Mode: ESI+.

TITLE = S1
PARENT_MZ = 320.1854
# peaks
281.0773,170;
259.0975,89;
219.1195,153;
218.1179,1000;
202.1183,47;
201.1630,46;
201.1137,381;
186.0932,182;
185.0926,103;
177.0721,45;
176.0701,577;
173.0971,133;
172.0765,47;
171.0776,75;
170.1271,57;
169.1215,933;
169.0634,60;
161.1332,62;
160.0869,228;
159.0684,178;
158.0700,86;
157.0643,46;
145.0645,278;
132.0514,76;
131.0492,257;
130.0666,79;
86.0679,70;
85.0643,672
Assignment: Ranked ion formulas (unconfirmed): C18H26NO4+ 0.81. Assuming C18H26NO4+: main product ions: 218.1179 C13H16NO2+, 201.1630 C15H21+, 176.0701 C10H10NO2+, 169.1215 C10H17O2+, 161.1332 C12H17+, 157.0643 C11H9O+, 145.0645 C10H9O+, 131.0492 C9H7O+, 85.0643 C5H9O+. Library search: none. RT 6.4 min.

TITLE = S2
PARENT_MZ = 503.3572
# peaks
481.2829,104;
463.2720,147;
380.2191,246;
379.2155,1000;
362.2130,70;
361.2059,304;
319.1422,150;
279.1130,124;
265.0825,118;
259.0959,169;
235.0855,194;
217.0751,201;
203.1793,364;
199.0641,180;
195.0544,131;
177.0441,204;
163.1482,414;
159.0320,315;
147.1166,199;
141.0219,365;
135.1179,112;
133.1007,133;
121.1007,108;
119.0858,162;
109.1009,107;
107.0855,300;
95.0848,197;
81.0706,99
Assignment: Small ions: 163.1482 C12H19+, 147.1166 C11H15+, 133.1007 C10H13+, 121.1007 C9H13+, 119.0858 C9H11+, 109.1009 C8H13+, 107.0855 C8H11+, 95.0848 C7H11+. No formula scored well. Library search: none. RT 7.9 min.

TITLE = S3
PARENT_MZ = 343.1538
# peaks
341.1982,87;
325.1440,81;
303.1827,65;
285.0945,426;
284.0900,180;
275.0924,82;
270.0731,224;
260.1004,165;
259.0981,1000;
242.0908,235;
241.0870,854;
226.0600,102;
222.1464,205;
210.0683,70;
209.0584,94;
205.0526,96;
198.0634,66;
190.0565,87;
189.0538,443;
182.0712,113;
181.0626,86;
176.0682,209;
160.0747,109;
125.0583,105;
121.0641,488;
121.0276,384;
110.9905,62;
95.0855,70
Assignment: The ion is C20H23O5+. RT 7.1 min.

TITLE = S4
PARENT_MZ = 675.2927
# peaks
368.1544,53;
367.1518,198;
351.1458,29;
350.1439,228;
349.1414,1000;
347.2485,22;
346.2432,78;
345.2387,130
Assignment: Ion formula probably C40H44NaO8+. RT 8.2 min.
Fragment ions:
- 345.2387 C20H34NaO3+

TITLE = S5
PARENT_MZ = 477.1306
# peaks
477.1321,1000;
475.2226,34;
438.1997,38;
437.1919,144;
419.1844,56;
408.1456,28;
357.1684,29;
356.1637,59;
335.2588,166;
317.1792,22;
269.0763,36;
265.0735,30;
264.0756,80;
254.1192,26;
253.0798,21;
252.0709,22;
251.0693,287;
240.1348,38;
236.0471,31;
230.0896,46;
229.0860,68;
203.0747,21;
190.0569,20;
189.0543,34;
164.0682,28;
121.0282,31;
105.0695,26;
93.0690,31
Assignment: Small ions: 105.0695 C8H9+, 93.0690 C7H9+. No formula scored well. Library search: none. RT 7.4 min.

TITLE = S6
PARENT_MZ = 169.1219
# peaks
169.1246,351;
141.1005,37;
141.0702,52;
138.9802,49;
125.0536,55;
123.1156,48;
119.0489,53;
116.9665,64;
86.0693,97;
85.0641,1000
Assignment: The ion is C10H17O2+. A better scan would help confirm this. RT 7.8 min.
Fragment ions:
- 85.0641 C5H9O+

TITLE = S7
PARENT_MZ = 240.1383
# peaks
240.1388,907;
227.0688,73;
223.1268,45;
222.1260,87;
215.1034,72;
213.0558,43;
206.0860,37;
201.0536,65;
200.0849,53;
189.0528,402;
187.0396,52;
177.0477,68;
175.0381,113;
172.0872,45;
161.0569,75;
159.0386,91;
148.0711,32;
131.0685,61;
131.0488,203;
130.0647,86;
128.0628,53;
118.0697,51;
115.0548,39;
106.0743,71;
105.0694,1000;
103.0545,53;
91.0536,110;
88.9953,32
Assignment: Ion formula probably C16H18NO+. This spectrum alone may not be enough to confirm it. RT 7.4 min.
Fragment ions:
- 240.1388 precursor
- 131.0488 C9H7O+
- 130.0647 C9H8N+
- 105.0694 C8H9+
- 103.0545 C8H7+
- 91.0536 C7H7+

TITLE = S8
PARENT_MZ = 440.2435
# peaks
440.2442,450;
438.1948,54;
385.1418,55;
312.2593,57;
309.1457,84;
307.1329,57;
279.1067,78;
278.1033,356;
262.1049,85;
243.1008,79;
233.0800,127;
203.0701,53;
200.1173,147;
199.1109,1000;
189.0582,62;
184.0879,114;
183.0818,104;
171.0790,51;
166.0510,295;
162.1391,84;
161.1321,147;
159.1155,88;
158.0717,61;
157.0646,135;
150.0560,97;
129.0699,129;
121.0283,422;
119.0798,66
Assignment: Ion formula probably C26H34NO5+. RT 7.5 min.
Fragment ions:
- 440.2442 precursor
- 307.1329 C20H19O3+
- 243.1008 C15H15O3+
- 233.0800 C13H13O4+
- 203.0701 C12H11O3+
- 199.1109 C14H15O+
- 184.0879 C13H12O+•
- 161.1321 C12H17+
- 159.1155 C12H15+
- 157.0646 C11H9O+
- 129.0699 C10H9+
- 121.0283 C7H5O2+

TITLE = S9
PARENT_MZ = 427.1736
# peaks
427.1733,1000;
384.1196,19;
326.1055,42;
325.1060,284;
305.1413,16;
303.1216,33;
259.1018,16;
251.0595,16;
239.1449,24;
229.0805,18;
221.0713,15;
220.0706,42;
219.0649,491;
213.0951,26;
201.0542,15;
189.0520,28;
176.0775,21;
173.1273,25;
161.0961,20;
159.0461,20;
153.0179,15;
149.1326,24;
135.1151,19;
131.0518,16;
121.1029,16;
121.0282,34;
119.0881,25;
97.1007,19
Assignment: Ion formula probably C22H28NaO7+. RT 7.1 min.
Fragment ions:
- 427.1733 precursor
- 325.1060 C19H17O5+
- 303.1216 C17H19O5+
- 219.0649 C12H11O4+
- 189.0520 C9H10NaO3+
- 161.0961 C11H13O+
- 149.1326 C11H17+
- 121.0282 C7H5O2+

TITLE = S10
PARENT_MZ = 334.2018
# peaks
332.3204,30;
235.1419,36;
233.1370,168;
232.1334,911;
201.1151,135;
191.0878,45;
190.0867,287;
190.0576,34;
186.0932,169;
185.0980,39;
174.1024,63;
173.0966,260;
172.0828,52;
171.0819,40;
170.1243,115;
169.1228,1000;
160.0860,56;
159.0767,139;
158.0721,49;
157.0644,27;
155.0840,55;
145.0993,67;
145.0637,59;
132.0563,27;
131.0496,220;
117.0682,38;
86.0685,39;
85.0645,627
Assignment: Ion C19H28NO4+, likely [M+H]+ of C19H27NO4; structure open. RT 7.8 min.
Fragment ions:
- 232.1334 C14H18NO2+
- 201.1151 C13H15NO+•
- 190.0867 C11H12NO2+
- 173.0966 C12H13O+
- 169.1228 C10H17O2+
- 145.0637 C10H9O+
- 131.0496 C9H7O+
- 85.0645 C5H9O+

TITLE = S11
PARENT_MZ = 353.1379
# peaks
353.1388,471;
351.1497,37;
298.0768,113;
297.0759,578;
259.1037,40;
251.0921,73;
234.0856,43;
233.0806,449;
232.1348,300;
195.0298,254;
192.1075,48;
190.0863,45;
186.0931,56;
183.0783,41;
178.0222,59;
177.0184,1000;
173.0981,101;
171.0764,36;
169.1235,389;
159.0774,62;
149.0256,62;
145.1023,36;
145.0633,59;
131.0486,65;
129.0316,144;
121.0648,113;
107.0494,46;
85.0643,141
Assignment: Ion C21H21O5+, likely [M+H]+ of C21H20O5; structure open. RT 7.8 min.
Fragment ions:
- 353.1388 precursor
- 297.0759 C17H13O5+
- 233.0806 C13H13O4+
- 177.0184 C9H5O4+
- 131.0486 C9H7O+
- 121.0648 C8H9O+
- 107.0494 C7H7O+
- 85.0643 C5H9O+

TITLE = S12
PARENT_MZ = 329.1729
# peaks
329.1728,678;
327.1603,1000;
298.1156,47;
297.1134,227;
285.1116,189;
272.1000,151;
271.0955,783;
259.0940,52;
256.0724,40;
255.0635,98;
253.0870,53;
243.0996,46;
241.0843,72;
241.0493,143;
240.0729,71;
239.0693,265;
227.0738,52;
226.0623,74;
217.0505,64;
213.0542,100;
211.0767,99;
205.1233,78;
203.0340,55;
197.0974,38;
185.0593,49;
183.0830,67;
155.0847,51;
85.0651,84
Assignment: Small ions: 155.0847 C12H11+, 85.0651 C5H9O+. No formula scored well. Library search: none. RT 8.2 min.

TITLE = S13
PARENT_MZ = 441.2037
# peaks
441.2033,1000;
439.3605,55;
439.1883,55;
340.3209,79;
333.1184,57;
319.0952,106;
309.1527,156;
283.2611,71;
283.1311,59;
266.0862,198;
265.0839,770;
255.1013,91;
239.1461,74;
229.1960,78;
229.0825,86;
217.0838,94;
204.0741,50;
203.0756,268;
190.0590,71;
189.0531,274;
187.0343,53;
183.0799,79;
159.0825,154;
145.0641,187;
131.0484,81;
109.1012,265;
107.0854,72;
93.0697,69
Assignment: Small ions: 109.1012 C8H13+, 107.0854 C8H11+, 93.0697 C7H9+. No formula scored well. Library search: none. RT 8.1 min.

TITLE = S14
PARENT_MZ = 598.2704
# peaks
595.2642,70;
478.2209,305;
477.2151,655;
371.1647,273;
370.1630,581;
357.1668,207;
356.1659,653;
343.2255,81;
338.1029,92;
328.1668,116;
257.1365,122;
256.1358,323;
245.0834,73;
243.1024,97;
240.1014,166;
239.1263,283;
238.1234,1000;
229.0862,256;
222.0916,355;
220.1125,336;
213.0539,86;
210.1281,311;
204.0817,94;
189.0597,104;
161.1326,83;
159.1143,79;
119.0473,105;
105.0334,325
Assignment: Small ions: 161.1326 C12H17+. No formula scored well. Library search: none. RT 7.6 min.

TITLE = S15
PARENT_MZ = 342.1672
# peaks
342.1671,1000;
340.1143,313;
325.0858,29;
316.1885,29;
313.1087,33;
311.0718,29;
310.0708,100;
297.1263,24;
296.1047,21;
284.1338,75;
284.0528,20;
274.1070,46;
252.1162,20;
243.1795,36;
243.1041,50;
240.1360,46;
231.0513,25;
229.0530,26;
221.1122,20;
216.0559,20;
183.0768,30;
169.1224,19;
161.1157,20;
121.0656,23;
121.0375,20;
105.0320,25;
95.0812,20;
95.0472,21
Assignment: Small ions: 169.1224 C10H17O2+. No formula scored well. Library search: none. RT 6.4 min.

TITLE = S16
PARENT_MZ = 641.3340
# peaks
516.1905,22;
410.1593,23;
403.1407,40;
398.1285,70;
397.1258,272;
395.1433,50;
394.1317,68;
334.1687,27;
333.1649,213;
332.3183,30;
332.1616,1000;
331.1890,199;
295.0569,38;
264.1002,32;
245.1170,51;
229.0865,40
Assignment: Tentatively Hortiamide, CC(C)=CCOc1ccc(CCNC(=O)c2ccccc2)cc1 (C20H23NO2, [2M+Na]+). Class: Benzene and substituted derivatives. This ion alone may not settle the call. RT 6.5 min.
Fragment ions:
- 332.1616 C20H23NNaO2+
- 331.1890 C20H27O4+
- 245.1170 C15H17O3+
- 229.0865 C14H13O3+

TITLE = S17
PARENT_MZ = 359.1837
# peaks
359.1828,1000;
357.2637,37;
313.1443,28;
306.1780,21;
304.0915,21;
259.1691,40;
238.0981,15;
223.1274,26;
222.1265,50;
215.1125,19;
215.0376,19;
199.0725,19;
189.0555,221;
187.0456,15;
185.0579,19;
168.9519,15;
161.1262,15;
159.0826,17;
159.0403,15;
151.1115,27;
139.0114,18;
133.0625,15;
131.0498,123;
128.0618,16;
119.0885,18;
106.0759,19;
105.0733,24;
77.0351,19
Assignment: Small ions: 151.1115 C10H15O+. No formula scored well. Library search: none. RT 7.7 min.

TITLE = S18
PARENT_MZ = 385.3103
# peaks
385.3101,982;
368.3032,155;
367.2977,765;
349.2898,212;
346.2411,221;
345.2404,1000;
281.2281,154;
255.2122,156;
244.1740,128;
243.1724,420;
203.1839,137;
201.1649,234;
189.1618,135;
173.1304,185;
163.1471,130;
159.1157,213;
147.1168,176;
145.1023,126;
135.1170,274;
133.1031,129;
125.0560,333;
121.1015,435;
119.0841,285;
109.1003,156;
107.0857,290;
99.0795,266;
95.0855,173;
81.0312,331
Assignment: Ion formula probably C26H41O2+. RT 8.0 min.

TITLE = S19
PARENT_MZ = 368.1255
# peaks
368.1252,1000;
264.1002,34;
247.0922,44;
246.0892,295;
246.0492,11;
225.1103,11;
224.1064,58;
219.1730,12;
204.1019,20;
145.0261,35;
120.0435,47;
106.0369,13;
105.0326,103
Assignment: Ranked ion formulas (unconfirmed): C14H23N3NaO5S+ 0.09. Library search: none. RT 6.2 min.

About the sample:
Organism: Citrus sinensis
MS platform: maXis 4G
Preparation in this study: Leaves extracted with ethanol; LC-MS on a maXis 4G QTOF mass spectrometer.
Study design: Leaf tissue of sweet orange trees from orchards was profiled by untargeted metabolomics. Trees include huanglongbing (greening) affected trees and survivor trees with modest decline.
Material: leaf
Extract: ethanol
Method: maXis 4G LC-MS
Data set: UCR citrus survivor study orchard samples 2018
